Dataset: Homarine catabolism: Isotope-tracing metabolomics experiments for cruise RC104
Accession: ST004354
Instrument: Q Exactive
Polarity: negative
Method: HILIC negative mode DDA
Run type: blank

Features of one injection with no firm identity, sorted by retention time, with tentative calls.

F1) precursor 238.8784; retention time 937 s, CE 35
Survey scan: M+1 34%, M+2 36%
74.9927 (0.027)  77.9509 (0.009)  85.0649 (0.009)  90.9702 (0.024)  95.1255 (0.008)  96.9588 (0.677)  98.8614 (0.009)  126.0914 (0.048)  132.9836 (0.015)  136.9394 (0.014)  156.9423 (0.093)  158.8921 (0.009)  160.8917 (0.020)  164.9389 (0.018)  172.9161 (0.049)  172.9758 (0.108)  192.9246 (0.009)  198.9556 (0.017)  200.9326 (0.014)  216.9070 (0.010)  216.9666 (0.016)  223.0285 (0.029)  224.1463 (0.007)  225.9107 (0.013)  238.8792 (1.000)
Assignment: Likely inorganic or metal-containing ion.

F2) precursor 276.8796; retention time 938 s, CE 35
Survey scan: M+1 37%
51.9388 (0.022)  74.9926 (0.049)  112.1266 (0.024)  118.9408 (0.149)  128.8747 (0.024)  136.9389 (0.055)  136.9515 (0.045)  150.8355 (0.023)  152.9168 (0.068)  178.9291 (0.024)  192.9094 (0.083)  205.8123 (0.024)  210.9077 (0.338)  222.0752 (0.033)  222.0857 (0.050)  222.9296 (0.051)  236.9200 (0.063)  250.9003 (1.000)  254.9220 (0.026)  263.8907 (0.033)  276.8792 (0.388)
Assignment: Likely inorganic or metal-containing ion.

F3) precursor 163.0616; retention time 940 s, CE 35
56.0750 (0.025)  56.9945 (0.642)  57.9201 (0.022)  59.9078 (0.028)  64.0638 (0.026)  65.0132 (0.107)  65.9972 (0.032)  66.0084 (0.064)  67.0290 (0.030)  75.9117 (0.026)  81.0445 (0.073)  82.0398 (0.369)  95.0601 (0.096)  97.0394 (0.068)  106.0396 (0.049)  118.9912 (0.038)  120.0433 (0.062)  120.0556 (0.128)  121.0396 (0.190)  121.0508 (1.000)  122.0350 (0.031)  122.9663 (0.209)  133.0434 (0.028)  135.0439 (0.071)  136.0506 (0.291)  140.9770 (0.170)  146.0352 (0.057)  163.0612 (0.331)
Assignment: Best ion formula, uncertain: C7H7N4O-. This ion alone may not settle the call.

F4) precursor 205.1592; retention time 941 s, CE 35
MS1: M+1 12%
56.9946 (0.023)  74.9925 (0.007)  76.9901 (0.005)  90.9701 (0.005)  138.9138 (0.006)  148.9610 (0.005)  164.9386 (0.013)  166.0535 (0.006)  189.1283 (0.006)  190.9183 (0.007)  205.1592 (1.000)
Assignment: Best ion formula, uncertain: C14H21O-. A better scan would help confirm this.

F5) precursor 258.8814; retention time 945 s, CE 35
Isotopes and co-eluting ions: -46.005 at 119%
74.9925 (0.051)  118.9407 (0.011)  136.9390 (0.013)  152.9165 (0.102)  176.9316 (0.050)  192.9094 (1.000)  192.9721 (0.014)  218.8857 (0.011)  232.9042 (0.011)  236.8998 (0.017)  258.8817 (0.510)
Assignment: Likely inorganic or metal-containing ion.

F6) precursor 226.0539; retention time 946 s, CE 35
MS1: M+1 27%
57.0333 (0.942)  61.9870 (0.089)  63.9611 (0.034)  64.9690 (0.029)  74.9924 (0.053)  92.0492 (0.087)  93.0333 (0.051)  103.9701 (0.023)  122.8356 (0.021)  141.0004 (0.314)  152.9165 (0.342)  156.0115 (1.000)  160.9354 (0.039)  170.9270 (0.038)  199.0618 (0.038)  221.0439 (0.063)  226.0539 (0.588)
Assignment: Best ion formula, uncertain: C10H12NO3S-. The call may need more than this one scan.

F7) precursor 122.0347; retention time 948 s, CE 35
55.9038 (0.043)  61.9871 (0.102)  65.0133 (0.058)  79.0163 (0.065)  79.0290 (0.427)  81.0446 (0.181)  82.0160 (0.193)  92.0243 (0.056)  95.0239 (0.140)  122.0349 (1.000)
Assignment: Neutral losses: HCN to 95.0239, CH2O to 92.0243, HNCO to 79.0290.

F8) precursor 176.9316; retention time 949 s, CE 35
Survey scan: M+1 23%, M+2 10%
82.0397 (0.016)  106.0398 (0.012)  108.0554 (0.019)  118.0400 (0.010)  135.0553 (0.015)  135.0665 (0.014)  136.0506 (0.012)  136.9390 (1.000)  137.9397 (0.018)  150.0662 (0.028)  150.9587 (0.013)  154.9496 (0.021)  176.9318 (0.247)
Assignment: Likely inorganic or metal-containing ion.

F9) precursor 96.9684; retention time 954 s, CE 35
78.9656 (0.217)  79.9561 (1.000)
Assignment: Likely inorganic or metal-containing ion. A better scan would help confirm this. The spectrum may be mixed.

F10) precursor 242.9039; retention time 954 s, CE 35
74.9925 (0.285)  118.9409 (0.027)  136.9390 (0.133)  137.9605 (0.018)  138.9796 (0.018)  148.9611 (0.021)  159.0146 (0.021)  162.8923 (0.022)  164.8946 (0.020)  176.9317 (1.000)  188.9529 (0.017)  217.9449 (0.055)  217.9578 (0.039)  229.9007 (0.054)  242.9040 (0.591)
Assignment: Likely inorganic or metal-containing ion.

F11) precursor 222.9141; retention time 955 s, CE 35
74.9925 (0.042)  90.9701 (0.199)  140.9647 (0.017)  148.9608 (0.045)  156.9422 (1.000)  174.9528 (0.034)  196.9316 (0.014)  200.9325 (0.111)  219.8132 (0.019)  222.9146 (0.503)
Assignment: Likely inorganic or metal-containing ion.

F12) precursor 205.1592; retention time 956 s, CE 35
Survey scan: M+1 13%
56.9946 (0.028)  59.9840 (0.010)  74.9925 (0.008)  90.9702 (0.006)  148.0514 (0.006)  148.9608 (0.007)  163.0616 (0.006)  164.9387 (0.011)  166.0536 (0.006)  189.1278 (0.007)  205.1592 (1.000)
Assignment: Best ion formula, uncertain: C14H21O-. A better scan would help confirm this.

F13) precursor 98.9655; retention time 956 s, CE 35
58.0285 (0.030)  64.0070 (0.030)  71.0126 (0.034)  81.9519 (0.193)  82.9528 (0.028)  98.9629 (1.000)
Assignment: Likely inorganic or metal-containing ion. The spectrum may be mixed.

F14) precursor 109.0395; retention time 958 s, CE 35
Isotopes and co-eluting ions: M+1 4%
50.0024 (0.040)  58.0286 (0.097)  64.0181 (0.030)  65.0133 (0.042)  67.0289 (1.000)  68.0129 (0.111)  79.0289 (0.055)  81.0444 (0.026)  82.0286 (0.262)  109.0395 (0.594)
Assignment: Neutral losses: HCN to 82.0286, C2H2O to 67.0289.

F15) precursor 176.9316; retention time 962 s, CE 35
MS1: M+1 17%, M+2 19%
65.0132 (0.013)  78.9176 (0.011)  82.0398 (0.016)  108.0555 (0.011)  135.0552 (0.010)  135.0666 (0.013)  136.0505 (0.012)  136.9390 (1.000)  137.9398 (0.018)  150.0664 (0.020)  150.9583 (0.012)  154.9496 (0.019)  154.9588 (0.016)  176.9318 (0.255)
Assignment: Likely inorganic or metal-containing ion.

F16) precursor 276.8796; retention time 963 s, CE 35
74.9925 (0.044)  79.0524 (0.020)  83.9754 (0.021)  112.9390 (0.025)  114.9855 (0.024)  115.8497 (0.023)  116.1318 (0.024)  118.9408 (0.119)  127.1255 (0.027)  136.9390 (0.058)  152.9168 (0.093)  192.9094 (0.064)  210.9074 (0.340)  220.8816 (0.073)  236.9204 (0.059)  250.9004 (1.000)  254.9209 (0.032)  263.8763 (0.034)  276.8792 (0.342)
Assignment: Likely inorganic or metal-containing ion.
